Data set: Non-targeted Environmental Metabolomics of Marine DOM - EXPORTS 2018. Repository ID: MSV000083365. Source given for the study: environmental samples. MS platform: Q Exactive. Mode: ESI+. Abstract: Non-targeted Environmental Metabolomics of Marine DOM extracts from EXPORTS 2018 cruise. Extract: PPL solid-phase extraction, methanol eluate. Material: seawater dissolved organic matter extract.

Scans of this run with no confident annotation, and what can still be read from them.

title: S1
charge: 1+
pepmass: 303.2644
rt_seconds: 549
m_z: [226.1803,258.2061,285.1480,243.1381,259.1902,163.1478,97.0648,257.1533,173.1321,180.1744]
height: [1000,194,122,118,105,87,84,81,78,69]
ann: ["C13H24NO2+","C14H28NO3+",null,null,null,"C12H19+","C6H9O+",null,null,null]
Ion formula probably C16H35N2O3+.

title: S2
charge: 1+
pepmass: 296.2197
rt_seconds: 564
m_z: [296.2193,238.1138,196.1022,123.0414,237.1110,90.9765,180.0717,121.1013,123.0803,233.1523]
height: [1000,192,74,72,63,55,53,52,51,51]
No formula scored well. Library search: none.

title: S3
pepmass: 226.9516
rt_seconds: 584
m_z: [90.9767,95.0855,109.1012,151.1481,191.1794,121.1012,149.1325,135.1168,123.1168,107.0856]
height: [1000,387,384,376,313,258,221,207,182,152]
Likely salt cluster ion: C3H3O6Na4+.

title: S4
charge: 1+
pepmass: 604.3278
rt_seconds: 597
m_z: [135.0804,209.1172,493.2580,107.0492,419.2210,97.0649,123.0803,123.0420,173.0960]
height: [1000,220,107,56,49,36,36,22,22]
ann: ["C9H11O+ from *C(C)(C)c1ccc(O)cc1","C12H17O3+ from *C(C)(C)c1ccc(OCC(O)CO)cc1","C30H37O6+","C7H7O+","C27H31O4+",null,null,null,null]
Likely CC(C)(c1ccc(O)cc1)c1ccc(OCC(O)COc2ccc(C(C)(C)c3ccc(OCC(O)CO)cc3)cc2)cc1 (C36H42O7, [M+NH4]+).
Chance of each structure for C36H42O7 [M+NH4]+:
  74% CC(C)(c1ccc(O)cc1)c1ccc(OCC(O)COc2ccc(C(C)(C)c3ccc(OCC(O)CO)cc3)cc2)cc1
  4% CC(C)(c1ccc(OCC(O)CO)cc1)c1ccc(Oc2ccc(C(C)(C)c3ccc(OCC(O)CO)cc3)cc2)cc1
  22% something else

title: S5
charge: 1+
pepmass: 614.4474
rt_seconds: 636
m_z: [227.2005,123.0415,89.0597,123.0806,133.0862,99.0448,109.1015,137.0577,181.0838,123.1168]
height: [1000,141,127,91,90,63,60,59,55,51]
ann: ["C14H27O2+",null,"C4H9O2+",null,"C6H13O3+","C5H7O2+","C8H13+",null,null,"C9H15+"]
Tentatively CCCCCCCCCCCC(=O)OCCOCCOCCOCCOCCOCCOCCOCCOCCO or a related isomer (C30H60O11, [M+NH4]+).
Chance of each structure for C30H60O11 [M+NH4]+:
  56% CCCCCCCCCCCC(=O)OCCOCCOCCOCCOCCOCCOCCOCCOCCO
  44% something else

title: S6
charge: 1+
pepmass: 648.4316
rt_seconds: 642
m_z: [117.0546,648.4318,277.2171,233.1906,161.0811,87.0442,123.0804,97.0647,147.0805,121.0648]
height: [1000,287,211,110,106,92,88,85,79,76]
ann: ["C5H9O3+","precursor","C18H29O2+","C16H25O+","C7H13O4+","C4H7O2+",null,"C6H9O+","C10H11O+","C8H9O+"]
Tentatively CCCCCCCCc1ccc(OCCOCCOCCOCCOCCOCCOCCOCCOCC(=O)OC)cc1 or a related isomer (C33H58O11, [M+NH4]+).
Chance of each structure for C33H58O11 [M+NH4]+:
  18% CCCCCCCCc1ccc(OCCOCCOCCOCCOCCOCCOCCOCCOCC(=O)OC)cc1
  5% CCCCCCCCc1ccc(OCCOCCOCCOCCOCCOCCOCCOCCOCCC(=O)O)cc1
  77% something else

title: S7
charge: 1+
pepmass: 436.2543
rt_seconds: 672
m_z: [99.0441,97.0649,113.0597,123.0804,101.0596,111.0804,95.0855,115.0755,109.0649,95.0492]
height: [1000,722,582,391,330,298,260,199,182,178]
ann: ["C5H7O2+","C6H9O+","C6H9O2+",null,"C5H9O2+","C7H11O+","C7H11+","C6H11O2+","C7H9O+","C6H7O+"]
Ion C20H38NO9+, likely [M+NH4]+ of C20H34O9; structure open.
